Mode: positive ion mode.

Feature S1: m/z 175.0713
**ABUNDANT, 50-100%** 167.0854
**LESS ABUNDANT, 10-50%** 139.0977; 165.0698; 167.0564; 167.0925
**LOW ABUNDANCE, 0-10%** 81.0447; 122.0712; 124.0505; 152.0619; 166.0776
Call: Low-mass fragments fit 122.0712 C6H8N3+.

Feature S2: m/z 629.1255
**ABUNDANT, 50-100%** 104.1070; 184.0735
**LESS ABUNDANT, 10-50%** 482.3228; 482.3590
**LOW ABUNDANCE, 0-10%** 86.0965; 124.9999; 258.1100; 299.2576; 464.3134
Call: Low-mass fragments fit 104.1070 C5H14NO+, 86.0965 C5H12N+.

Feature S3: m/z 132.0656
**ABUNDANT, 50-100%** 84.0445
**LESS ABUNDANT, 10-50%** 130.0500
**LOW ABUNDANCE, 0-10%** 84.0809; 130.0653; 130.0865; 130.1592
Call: Ion C5H10NO3+, likely [M+H]+ of C5H9NO3; structure open.
Fragment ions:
84.0445 C4H6NO+ (CH4O2 lost)

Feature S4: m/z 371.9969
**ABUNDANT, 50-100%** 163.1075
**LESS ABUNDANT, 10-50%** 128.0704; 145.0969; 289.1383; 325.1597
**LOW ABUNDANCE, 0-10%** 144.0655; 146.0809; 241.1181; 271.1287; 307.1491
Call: Low-mass fragments fit 163.1075 C6H15N2O3+, 146.0809 C6H12NO3+, 145.0969 C6H13N2O2+, 144.0655 C6H10NO3+.

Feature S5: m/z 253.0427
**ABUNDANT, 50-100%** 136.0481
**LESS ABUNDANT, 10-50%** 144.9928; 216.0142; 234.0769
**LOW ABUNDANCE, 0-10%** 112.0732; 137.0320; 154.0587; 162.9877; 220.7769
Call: Tentative formulas, best first: C8H10N2NaO6+ (score 0.09, explains 63%).

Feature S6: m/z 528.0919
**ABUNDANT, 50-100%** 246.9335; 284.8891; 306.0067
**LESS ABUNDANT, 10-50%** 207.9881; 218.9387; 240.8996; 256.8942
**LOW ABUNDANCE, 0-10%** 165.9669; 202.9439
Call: Reads as inorganic or metal-containing ion.

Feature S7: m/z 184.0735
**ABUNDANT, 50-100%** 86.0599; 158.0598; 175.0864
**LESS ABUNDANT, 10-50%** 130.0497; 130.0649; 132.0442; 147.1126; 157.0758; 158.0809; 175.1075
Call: Low-mass fragments fit 130.0649 C9H8N+, 130.0497 C5H8NO3+, 86.0599 C4H8NO+.

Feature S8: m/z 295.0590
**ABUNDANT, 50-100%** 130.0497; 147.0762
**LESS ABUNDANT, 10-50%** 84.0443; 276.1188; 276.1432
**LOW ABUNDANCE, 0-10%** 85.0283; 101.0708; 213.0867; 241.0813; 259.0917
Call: Low-mass fragments fit 147.0762 C5H11N2O3+, 130.0497 C5H8NO3+, 101.0708 C4H9N2O+, 84.0443 C4H6NO+. Tentative formulas, best first: C9H15N2O7S+ (score 0.43, explains 73%); C12H12ClN4O3+ (score 0.13, explains 64%).

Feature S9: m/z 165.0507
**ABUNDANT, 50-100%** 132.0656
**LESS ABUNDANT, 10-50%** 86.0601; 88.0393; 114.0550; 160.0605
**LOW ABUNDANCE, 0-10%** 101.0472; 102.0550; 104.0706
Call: Low-mass fragments fit 114.0550 C5H8NO2+, 102.0550 C4H8NO2+, 88.0393 C3H6NO2+, 86.0601 C4H8NO+.

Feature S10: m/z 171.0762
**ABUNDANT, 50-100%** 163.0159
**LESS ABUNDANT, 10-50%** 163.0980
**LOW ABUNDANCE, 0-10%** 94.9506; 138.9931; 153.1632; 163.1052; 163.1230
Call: Tentative composition C7H11N2O3+. Some main peaks are unassigned, so the spectrum may be mixed.

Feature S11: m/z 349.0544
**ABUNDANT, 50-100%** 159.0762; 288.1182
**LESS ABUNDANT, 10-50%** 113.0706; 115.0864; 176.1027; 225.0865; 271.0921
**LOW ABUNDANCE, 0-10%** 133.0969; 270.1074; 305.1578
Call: Tentative composition C10H14N4O8P+.
Fragment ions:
113.0706 C5H9N2O+
115.0864 C5H11N2O+
159.0762 C6H11N2O3+

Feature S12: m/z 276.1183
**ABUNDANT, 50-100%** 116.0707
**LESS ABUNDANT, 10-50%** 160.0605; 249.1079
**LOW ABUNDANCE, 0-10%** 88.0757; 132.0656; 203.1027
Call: Tentative composition C10H18N3O6+.
Fragment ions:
116.0707 C5H10NO2+
132.0656 C5H10NO3+
160.0605 C6H10NO4+
249.1079 C9H17N2O6+ (HCN lost)

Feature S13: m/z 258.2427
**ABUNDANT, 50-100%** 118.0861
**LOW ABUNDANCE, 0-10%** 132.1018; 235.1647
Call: Ion C15H32NO2+, likely [M+H]+ of C15H31NO2; structure open.
Fragment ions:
118.0861 C5H12NO2+

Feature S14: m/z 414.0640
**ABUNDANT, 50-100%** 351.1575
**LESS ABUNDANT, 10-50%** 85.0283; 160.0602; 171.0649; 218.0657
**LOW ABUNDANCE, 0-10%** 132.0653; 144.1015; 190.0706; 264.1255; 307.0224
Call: Low-mass fragments fit 132.0653 C5H10NO3+, 85.0283 C4H5O2+.

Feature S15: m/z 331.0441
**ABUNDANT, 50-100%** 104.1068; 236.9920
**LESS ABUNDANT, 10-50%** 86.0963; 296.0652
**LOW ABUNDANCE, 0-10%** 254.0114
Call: Tentative composition C10H12N4O7P+. This ion alone may not settle the call.

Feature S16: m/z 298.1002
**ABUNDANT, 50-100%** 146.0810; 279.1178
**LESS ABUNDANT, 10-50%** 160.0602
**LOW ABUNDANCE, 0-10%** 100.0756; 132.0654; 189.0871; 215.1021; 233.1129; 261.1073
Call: Low-mass fragments fit 146.0810 C6H12NO3+, 132.0654 C5H10NO3+.

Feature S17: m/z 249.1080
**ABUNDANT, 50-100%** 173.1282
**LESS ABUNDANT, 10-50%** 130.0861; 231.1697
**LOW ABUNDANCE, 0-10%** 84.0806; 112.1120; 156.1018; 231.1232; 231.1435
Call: Tentative formulas, best first: C9H17N2O6+ (score 0.69, explains 66%). The first would be C9H16N2O6 as [M+H]+. Under C9H17N2O6+: peaks explained: 130.0861 C6H12NO2+, 84.0806 C5H10N+.

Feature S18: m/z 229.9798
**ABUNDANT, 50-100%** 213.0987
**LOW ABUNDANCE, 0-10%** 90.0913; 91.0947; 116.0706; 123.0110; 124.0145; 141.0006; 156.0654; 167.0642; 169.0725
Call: Unassigned.

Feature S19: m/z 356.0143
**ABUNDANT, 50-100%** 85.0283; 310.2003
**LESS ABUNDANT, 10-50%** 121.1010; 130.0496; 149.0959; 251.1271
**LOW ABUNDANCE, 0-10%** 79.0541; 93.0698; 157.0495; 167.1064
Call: Low-mass fragments fit 130.0496 C5H8NO3+, 121.1010 C9H13+, 85.0283 C4H5O2+.

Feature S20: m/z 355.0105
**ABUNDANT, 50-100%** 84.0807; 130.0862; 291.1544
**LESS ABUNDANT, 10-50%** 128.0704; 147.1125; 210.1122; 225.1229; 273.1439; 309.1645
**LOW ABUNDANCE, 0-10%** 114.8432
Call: Low-mass fragments fit 147.1125 C6H15N2O2+, 84.0807 C5H10N+.

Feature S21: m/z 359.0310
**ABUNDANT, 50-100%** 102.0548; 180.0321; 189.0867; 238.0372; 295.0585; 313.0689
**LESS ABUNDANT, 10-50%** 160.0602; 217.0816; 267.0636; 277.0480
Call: Low-mass fragments fit 102.0548 C4H8NO2+.

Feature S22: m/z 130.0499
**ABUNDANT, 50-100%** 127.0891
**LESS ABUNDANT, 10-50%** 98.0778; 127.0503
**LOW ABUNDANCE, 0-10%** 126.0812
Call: Tentative composition C5H8NO3+. Some main peaks are unassigned, so the spectrum may be mixed.

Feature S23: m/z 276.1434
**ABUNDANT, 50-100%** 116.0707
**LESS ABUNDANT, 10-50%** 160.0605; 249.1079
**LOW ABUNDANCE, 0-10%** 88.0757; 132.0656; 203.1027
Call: Tentative formulas, best first: C12H22NO6+ (score 0.55, explains 74%). The first would be C12H21NO6 as [M+H]+. Under C12H22NO6+: assigned ions: 160.0605 C6H10NO4+, 132.0656 C5H10NO3+, 116.0707 C5H10NO2+.

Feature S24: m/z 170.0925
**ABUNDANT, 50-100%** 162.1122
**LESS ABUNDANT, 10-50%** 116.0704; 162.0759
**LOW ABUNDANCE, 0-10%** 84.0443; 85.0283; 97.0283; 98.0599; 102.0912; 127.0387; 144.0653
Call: Low-mass fragments fit 116.0704 C5H10NO2+.

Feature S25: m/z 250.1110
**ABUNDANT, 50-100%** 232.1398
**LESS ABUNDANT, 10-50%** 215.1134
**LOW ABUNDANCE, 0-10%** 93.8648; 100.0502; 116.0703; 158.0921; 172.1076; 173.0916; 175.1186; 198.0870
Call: Low-mass fragments fit 116.0703 C5H10NO2+.

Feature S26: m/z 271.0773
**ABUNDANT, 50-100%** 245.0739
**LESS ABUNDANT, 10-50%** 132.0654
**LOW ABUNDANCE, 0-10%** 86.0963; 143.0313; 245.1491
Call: Not annotated.

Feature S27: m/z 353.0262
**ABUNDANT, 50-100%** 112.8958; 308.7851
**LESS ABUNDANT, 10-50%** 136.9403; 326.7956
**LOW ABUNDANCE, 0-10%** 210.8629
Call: Reads as inorganic or metal-containing ion.

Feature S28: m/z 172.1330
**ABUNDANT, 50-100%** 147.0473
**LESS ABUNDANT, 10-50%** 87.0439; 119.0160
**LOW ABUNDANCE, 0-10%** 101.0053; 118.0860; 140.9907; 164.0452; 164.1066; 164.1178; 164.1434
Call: Tentative composition C9H18NO2+. Some main peaks are unassigned, so the spectrum may be mixed.

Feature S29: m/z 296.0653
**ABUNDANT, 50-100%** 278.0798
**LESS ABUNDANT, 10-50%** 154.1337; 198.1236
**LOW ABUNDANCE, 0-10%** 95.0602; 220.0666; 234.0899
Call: Low-mass fragments fit 95.0602 C5H7N2+.

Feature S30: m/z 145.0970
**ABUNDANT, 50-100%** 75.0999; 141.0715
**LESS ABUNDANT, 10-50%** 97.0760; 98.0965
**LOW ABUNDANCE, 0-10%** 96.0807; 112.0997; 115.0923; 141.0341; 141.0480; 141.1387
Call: Low-mass fragments fit 98.0965 C6H12N+, 97.0760 C5H9N2+, 96.0807 C6H10N+.

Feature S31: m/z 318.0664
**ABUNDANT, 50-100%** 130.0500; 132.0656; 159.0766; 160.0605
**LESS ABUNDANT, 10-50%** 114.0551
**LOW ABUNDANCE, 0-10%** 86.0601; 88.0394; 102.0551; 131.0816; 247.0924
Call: Low-mass fragments fit 114.0551 C5H8NO2+, 102.0551 C4H8NO2+, 88.0394 C3H6NO2+, 86.0601 C4H8NO+.

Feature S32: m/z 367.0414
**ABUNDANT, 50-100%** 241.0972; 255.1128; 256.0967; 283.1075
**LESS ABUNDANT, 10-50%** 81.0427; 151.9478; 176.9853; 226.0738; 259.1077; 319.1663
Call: Tentative formulas, best first: C15H15N2O5S2+ (score 0.36, explains 70%).

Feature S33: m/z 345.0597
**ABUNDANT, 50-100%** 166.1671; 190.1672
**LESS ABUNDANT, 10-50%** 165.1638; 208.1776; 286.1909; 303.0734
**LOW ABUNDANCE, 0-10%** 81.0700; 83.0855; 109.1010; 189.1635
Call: Low-mass fragments fit 109.1010 C8H13+, 83.0855 C6H11+, 81.0700 C6H9+.

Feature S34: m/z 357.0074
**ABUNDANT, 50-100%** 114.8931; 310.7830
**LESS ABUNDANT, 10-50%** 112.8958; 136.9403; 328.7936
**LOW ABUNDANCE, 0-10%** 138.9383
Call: Reads as inorganic or metal-containing ion.
